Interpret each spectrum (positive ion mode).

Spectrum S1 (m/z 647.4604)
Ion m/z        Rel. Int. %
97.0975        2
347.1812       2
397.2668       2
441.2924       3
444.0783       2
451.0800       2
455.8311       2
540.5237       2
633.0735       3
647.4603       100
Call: Best ion formula, uncertain: C42H64O3P+. A better scan would help confirm this.

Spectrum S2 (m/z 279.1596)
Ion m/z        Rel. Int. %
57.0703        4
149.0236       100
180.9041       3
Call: C16H23O4+; most likely C16H22O4 as [M+H]+. No structure assigned. Likely class: Benzene and substituted derivatives.
Candidates for C16H22O4 [M+H]+, with the chance of each: Dibutyl phthalate, CCCCOC(=O)c1ccccc1C(=O)OCCCC (0.30); Diisobutyl phthalate, CC(C)COC(=O)c1ccccc1C(=O)OCC(C)C (0.14); Octyl hydrogen phthalate, CCCCCCCCOC(=O)c1ccccc1C(=O)O (0.04); other (0.52)
Fragment ions: m/z 149.0236 C8H5O3+; m/z 57.0703 C4H9+

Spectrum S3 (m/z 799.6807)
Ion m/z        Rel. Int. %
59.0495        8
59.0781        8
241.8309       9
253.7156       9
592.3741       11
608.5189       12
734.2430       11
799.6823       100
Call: Composition C49H92NaO6+; not identified further. This ion alone may not settle the call.

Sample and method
Organism: Homo sapiens
MS platform: Thermo Q Exactive Orbitrap
Sample metadata: extract: butanol-methanol (1:1); material: LNCaP AI cells; method: positive polarity, reversed-phase C18; chromatography: Reversed phase; Acquity CSH C18 (100 x 2.1mm, 1.7um)
Dataset: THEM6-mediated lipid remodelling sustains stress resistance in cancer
